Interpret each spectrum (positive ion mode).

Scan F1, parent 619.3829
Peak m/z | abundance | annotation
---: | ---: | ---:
105.033 | 8 | C7H5O+
121.064 | 3 | 
147.080 | 3 | 
149.059 | 100 | C9H9O2+
150.063 | 13 | 
259.208 | 3 | 
277.214 | 5 | C18H29O2+
281.139 | 3 | 
290.929 | 3 | 
354.216 | 4 | 
408.255 | 2 | 
477.987 | 4 | 
540.008 | 3 | 
619.379 | 3 | C35H55O9+ precursor
Tentatively CCCCCCCCc1ccc(OCCOCCOCCOCCOCCOCCOCCOC(=O)c2ccccc2)cc1 (C35H54O9, [M+H]+). Estimated probability 0.59. It comes off at 8.0 min.
Structure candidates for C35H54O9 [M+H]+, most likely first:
  CCCCCCCCc1ccc(OCCOCCOCCOCCOCCOCCOCCOC(=O)c2ccccc2)cc1: 59%
  other: 41%

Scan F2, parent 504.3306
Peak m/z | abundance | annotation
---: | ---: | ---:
105.034 | 9 | C7H5O+
105.071 | 4 | 
133.101 | 4 | 
141.054 | 4 | C7H9O3+
143.085 | 4 | C11H11+
145.100 | 4 | C11H13+
149.059 | 100 | C9H9O2+
150.062 | 12 | 
313.253 | 15 | C22H33O+
375.177 | 7 | 
376.185 | 5 | 
390.299 | 5 | C24H40NO3+
391.305 | 6 | 
504.330 | 12 | C29H46NO6+ precursor
Ion formula C29H46NO6+; adduct and structure open. A better scan would help confirm this. Estimated probability 0.94. It comes off at 8.3 min.

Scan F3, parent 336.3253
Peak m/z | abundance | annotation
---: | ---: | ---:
109.101 | 11 | C8H13+
133.100 | 14 | 
135.116 | 14 | C10H15+
161.131 | 11 | C12H17+
168.138 | 10 | C10H18NO+
170.153 | 9 | 
175.148 | 15 | C13H19+
240.230 | 18 | 
268.259 | 9 | 
301.289 | 42 | C22H37+
302.289 | 13 | 
319.300 | 100 | C22H39O+
320.303 | 21 | 
336.325 | 72 | C22H42NO+ precursor
Best ion formula, uncertain: C22H42NO+. Estimated probability 0.60. It comes off at 7.2 min.

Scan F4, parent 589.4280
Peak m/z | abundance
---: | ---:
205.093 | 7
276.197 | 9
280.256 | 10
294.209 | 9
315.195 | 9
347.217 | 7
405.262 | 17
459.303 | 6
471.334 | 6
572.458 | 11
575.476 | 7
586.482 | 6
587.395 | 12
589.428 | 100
Best ion formula, uncertain: C30H62NaO9+. Another ion of the same compound would help confirm this. It comes off at 7.7 min.

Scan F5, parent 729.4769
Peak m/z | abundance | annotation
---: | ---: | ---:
100.112 | 1 | 
220.093 | 1 | 
228.161 | 1 | 
292.186 | 5 | C12H26N3O5+
401.277 | 2 | 
485.286 | 2 | 
519.340 | 2 | 
616.393 | 48 | 
617.397 | 16 | 
618.395 | 3 | 
629.424 | 1 | 
708.498 | 3 | 
709.500 | 1 | 
729.478 | 100 | C38H66N4NaO8+ precursor
Likely formula C38H66N4O8 ([M+Na]+, ion C38H66N4NaO8+). A better scan would help confirm this. Estimated probability 0.79. It comes off at 7.7 min.

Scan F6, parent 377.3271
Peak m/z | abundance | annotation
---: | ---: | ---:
107.071 | 3 | 
133.086 | 19 | 
151.096 | 7 | C6H15O4+
177.112 | 10 | 
195.123 | 100 | C8H19O5+
196.127 | 7 | 
377.322 | 2 | C21H45O5+ precursor
[M+H]+ of C21H44O5; a weak lead is 2-[2-[2-(2-tridecoxyethoxy)ethoxy]ethoxy]ethanol, CCCCCCCCCCCCCOCCOCCOCCOCCO or something close to it. Estimated probability 0.57. It comes off at 7.2 min.
Structure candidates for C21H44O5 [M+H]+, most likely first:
  2-[2-[2-(2-tridecoxyethoxy)ethoxy]ethoxy]ethanol, CCCCCCCCCCCCCOCCOCCOCCOCCO: 57%
  other: 43%

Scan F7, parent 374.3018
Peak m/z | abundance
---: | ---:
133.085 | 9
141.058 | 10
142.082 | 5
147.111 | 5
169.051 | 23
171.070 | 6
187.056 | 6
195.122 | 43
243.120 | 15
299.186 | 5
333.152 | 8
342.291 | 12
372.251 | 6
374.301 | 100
Ion formula C22H41NNaO2+; adduct and structure open. Another ion of the same compound would help confirm this. It comes off at 7.5 min.

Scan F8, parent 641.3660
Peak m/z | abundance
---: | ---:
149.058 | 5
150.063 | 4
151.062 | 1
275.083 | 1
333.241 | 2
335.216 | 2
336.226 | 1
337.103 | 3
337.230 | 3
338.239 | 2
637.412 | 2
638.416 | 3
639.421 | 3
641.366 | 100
Best ion formula, uncertain: C35H54NaO9+. It comes off at 8.1 min.

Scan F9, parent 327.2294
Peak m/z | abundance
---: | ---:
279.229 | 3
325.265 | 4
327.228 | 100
Ion formula C20H32NaO2+; adduct and structure open. A better scan would help confirm this. It comes off at 8.1 min.

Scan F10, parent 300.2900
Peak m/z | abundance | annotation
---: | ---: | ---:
95.085 | 3 | C7H11+
109.102 | 3 | C8H13+
117.070 | 3 | 
129.069 | 3 | 
131.084 | 5 | 
133.101 | 3 | C10H13+
143.083 | 2 | 
144.092 | 2 | 
239.237 | 3 | C16H31O+
275.241 | 2 | 
282.279 | 12 | C18H36NO+
283.263 | 24 | C18H35O2+
284.264 | 5 | 
300.290 | 100 | C18H38NO2+ precursor
[M+H]+ of C18H37NO2; a weak lead is Palmitoylethanolamide, CCCCCCCCCCCCCCCC(=O)NCCO or something close to it. Estimated probability 0.61. It comes off at 7.0 min.
Structure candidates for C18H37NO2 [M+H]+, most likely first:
  Palmitoylethanolamide, CCCCCCCCCCCCCCCC(=O)NCCO: 61%
  N-(3-hydroxypropyl)pentadecanamide, CCCCCCCCCCCCCCC(=O)NCCCO: 5%
  2-aminoethyl hexadecanoate, CCCCCCCCCCCCCCCC(=O)OCCN: 4%
  N-(hydroxymethyl)heptadecanamide, CCCCCCCCCCCCCCCCC(=O)NCO: 3%
  other: 27%

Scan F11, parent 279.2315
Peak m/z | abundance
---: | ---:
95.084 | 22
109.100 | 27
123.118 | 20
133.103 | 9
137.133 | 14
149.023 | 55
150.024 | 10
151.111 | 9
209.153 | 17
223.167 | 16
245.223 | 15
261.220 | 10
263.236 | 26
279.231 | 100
Ion formula C18H31O2+; adduct and structure open. A better scan would help confirm this. It comes off at 7.5 min.

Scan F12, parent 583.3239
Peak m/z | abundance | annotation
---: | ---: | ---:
109.102 | 3 | C8H13+
131.085 | 3 | C10H11+
157.064 | 4 | C11H9O+
163.119 | 3 | 
188.053 | 3 | 
191.102 | 3 | 
217.050 | 3 | C12H9O4+
228.152 | 5 | C16H20O+•
245.078 | 5 | C12H14NaO4+
305.243 | 4 | C18H34NaO2+
431.284 | 5 | 
432.274 | 4 | 
498.411 | 3 | 
583.324 | 100 | C32H48NaO8+ precursor
Best ion formula, uncertain: C32H48NaO8+. A better scan would help confirm this. Estimated probability 0.77. It comes off at 8.2 min.

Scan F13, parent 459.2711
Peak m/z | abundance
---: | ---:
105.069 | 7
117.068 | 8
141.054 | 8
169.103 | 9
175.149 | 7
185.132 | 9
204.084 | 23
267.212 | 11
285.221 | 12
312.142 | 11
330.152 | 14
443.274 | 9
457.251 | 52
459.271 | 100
Best ion formula, uncertain: C25H40NaO6+. Another ion of the same compound would help confirm this. It comes off at 7.3 min.

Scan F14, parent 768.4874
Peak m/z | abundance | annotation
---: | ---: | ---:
105.033 | 12 | C7H5O+
121.066 | 4 | 
149.060 | 100 | C9H9O2+
150.064 | 11 | 
165.090 | 6 | C10H13O2+
231.177 | 4 | 
233.188 | 13 | C16H25O+
265.147 | 4 | 
277.217 | 14 | C18H29O2+
281.141 | 4 | 
483.367 | 8 | C28H51O6+
651.378 | 4 | 
765.462 | 6 | 
768.487 | 93 | C41H70NO12+ precursor
Likely formula C41H66O12 ([M+NH4]+, ion C41H70NO12+). Estimated probability 0.85. It comes off at 7.8 min.
Structure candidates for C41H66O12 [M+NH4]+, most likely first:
  CCCCCCCCc1ccc(OCCOCCOCCOCCOCCOCCOCCOCCOCCOCCOC(=O)c2ccccc2)cc1: 46%
  CC(C)(C)CC(C)(C)c1ccc(OCCOCCOCCOCCOCCOCCOCCOCCOCCOCCOC(=O)c2ccccc2)cc1 (in silico): 7%
  other: 47%

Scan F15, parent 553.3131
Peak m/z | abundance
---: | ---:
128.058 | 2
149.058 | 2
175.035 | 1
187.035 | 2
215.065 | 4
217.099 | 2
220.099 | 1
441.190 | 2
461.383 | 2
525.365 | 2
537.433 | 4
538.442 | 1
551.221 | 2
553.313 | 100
Ion formula C31H46NaO7+; adduct and structure open. Another ion of the same compound would help confirm this. It comes off at 8.2 min.

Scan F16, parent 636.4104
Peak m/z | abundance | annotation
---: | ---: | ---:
105.034 | 10 | C7H5O+
149.060 | 100 | C9H9O2+
150.063 | 10 | 
165.092 | 2 | 
233.189 | 6 | C16H25O+
277.217 | 3 | 
636.410 | 58 | C35H58NO9+ precursor
Likely formula C35H54O9 ([M+NH4]+, ion C35H58NO9+). Estimated probability 0.89. It comes off at 8.0 min.
Structure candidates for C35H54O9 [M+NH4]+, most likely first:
  CC(C)(C)CC(C)(C)c1ccc(OCCOCCOCCOCCOCCOCCOCCOC(=O)c2ccccc2)cc1 (in silico): 17%
  CCCCCCCCc1ccc(OCCOCCOCCOCCOCCOCCOCCOC(=O)c2ccccc2)cc1: 4%
  other: 79%

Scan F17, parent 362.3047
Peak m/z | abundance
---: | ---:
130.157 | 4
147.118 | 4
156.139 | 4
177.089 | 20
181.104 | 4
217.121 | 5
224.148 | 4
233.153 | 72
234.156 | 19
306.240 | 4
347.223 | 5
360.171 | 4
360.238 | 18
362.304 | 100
Tentative formulas, best first: C23H40NO2+ (27% of fragment height). By mass alone: 156.139 C9H18NO+, 147.118 C11H15+. It comes off at 7.7 min.

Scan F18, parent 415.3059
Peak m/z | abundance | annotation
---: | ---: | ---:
95.086 | 2 | 
109.101 | 3 | 
129.054 | 3 | 
141.055 | 28 | C7H9O3+
142.057 | 3 | 
159.065 | 7 | C7H11O4+
239.237 | 5 | C16H31O+
313.275 | 99 | C19H37O3+
314.277 | 17 | 
397.296 | 100 | C23H41O5+
398.298 | 23 | 
399.301 | 4 | 
413.323 | 3 | 
Best ion formula, uncertain: C23H43O6+. It comes off at 8.3 min.

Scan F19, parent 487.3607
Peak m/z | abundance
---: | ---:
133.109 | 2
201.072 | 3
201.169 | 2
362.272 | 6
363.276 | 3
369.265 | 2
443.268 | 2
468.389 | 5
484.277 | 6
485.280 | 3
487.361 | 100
Best ion formula, uncertain: C25H52NaO7+. Another ion of the same compound would help confirm this. It comes off at 7.3 min.

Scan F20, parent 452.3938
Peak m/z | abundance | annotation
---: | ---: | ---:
133.086 | 11 | 
177.112 | 4 | 
239.150 | 100 | C10H23O6+
240.153 | 12 | 
435.369 | 3 | 
452.394 | 2 | C24H54NO6+ precursor
[M+NH4]+ of C24H50O6; a weak lead is CCCCCCCCCCCCCCOCCOCCOCCOCCOCCO or something close to it. Estimated probability 0.50. It comes off at 7.8 min.
Structure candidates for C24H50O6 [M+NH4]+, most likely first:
  CCCCCCCCCCCCCCOCCOCCOCCOCCOCCO: 43%
  CCCCCCCCCCCCC(C)OCCOCCOCCOCCOCCO (in silico): 5%
  other: 52%

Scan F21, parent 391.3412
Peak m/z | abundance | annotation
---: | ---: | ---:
130.159 | 33 | 
133.085 | 17 | 
149.024 | 8 | 
151.099 | 8 | 
164.113 | 8 | 
177.111 | 13 | 
195.122 | 100 | C8H19O5+
196.123 | 11 | 
233.226 | 8 | 
278.210 | 36 | 
279.214 | 9 | 
334.274 | 65 | 
335.278 | 11 | 
391.339 | 54 | C22H47O5+ precursor
Best ion formula, uncertain: C22H47O5+. Estimated probability 0.58. It comes off at 8.0 min.
Structure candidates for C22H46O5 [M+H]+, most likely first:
  2-[2-[2-(2-tetradecoxyethoxy)ethoxy]ethoxy]ethanol, CCCCCCCCCCCCCCOCCOCCOCCOCCO: 38%
  2-[2-[2-(2-tetradecan-6-yloxyethoxy)ethoxy]ethoxy]ethanol, CCCCCCCCC(CCCCC)OCCOCCOCCOCCO: 5%
  2-[2-[2-(2-tetradecan-7-yloxyethoxy)ethoxy]ethoxy]ethanol, CCCCCCCC(CCCCCC)OCCOCCOCCOCCO: 4%
  other: 53%

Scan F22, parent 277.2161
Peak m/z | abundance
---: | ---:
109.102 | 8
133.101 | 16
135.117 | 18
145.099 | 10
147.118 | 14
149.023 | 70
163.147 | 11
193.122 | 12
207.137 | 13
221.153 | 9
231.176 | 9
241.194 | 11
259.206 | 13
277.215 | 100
Ion formula C18H29O2+; adduct and structure open. It comes off at 7.1 min.

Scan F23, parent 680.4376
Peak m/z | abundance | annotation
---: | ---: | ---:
105.034 | 13 | C7H5O+
121.065 | 3 | 
147.080 | 3 | 
149.060 | 100 | C9H9O2+
150.063 | 11 | 
165.092 | 3 | 
233.190 | 8 | C16H25O+
277.216 | 4 | C18H29O2+
680.438 | 84 | C37H62NO10+ precursor
Tentatively CCCCCCCCc1ccc(OCCOCCOCCOCCOCCOCCOCCOCCOC(=O)c2ccccc2)cc1 (C37H58O10, [M+NH4]+). Estimated probability 0.68. It comes off at 7.9 min.
Structure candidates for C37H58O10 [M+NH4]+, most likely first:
  CCCCCCCCc1ccc(OCCOCCOCCOCCOCCOCCOCCOCCOC(=O)c2ccccc2)cc1: 68%
  other: 32%

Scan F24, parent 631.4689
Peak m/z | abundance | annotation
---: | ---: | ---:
149.058 | 7 | C7H10NaO2+
325.272 | 2 | 
327.229 | 100 | C20H32NaO2+
328.232 | 22 | 
329.236 | 4 | 
345.240 | 22 | C20H34NaO3+
346.243 | 3 | 
628.352 | 8 | 
629.356 | 6 | 
631.469 | 12 | C40H64NaO4+ precursor
Best ion formula, uncertain: C40H64NaO4+. Estimated probability 0.72. It comes off at 8.1 min.

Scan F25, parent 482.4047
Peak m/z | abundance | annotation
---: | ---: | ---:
133.086 | 18 | 
137.100 | 3 | 
145.098 | 4 | 
177.111 | 11 | 
178.117 | 5 | 
222.142 | 3 | 
283.175 | 100 | C12H27O7+
284.177 | 20 | 
285.187 | 6 | 
465.378 | 23 | C25H53O7+
466.383 | 8 | 
479.228 | 20 | 
480.230 | 17 | 
482.405 | 24 | C25H56NO7+ precursor
Likely formula C25H52O7 ([M+NH4]+, ion C25H56NO7+). A better scan would help confirm this. Estimated probability 0.86. It comes off at 7.1 min.
Structure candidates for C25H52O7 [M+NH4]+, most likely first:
  CCCCCCCCCCCCCOCCOCCOCCOCCOCCOCCO: 18%
  CCCCCCCCCCCC(C)OCCOCCOCCOCCOCCOCCO (in silico): 8%
  other: 74%

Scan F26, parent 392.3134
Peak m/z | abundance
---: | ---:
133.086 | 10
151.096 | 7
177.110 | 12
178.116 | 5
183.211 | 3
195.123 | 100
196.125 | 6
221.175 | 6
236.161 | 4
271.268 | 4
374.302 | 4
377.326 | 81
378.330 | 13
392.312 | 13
Best ion formula, uncertain: C24H42NO3+. A better scan would help confirm this. Much of the strong signal is not assigned to this ion. It comes off at 7.4 min.

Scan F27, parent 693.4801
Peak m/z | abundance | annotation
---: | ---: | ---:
170.114 | 9 | 
180.100 | 7 | 
198.112 | 10 | C10H16NO3+
199.115 | 9 | 
214.143 | 30 | C11H20NO3+
224.200 | 11 | C14H26NO+
242.211 | 11 | C14H28NO2+
252.199 | 9 | 
283.200 | 12 | C15H27N2O3+
311.196 | 13 | C16H27N2O4+
347.221 | 9 | 
442.291 | 8 | C22H40N3O6+
459.272 | 13 | 
693.478 | 100 | C37H65N4O8+ precursor
Best ion formula, uncertain: C37H65N4O8+. Class: Peptidomimetics. Estimated probability 0.68. It comes off at 7.3 min.
Structure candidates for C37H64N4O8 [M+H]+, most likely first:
  Veraguamide I, (rel)-, CCCCCC1OC(=O)C(C(C)C)N(C)C(=O)C2CCCN2C(=O)C(C(C)CC)OC(=O)C(C(C)C)N(C)C(=O)C(C(C)C)N=C(O)C1C: 17%
  CCCCCCC1OC(=O)C(C(C)C)N(C)C(=O)C2CCCN2C(=O)C(C(C)C)OC(=O)C(C(C)C)N(C)C(=O)C(C(C)C)NC(=O)C1C (in silico): 5%
  other: 78%

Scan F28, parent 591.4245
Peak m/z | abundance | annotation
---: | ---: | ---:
119.084 | 7 | 
133.108 | 5 | 
137.134 | 6 | 
197.138 | 6 | 
233.193 | 7 | 
254.101 | 5 | 
359.240 | 9 | 
411.361 | 100 | C29H47O+
412.363 | 36 | 
429.372 | 15 | C29H49O2+
588.360 | 6 | 
589.381 | 11 | 
589.425 | 10 | 
591.423 | 7 | C35H59O7+ precursor
[M+H]+ of C35H58O7; a weak lead is CCC(CCC(C)C1CCC2C3C(=O)C=C4CC(OC5OC(CO)C(O)C(O)C5O)CCC4(C)C3CCC12C)C(C)C or something close to it. A better scan would help confirm this. Estimated probability 0.54. It comes off at 7.8 min.
Structure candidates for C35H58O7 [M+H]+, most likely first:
  CCC(CCC(C)C1CCC2C3C(=O)C=C4CC(OC5OC(CO)C(O)C(O)C5O)CCC4(C)C3CCC12C)C(C)C: 54%
  other: 46%

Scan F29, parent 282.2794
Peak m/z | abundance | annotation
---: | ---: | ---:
95.087 | 5 | 
111.080 | 5 | C7H11O+
121.102 | 4 | C9H13+
135.117 | 5 | C10H15+
142.122 | 5 | C8H16NO+
149.133 | 4 | C11H17+
156.138 | 6 | C9H18NO+
163.148 | 6 | 
184.170 | 5 | C11H22NO+
247.240 | 22 | C18H31+
248.246 | 5 | 
265.252 | 27 | C18H33O+
266.255 | 5 | 
282.279 | 100 | C18H36NO+ precursor
A weak lead: FA 18:1 amide, C18H35NO, [M+H]+. Estimated probability 0.50. It comes off at 7.9 min.

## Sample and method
Sample origin: Cyanobacteria
MS platform: maXis
Dataset: Cyanobacteria Plate 32 33 34
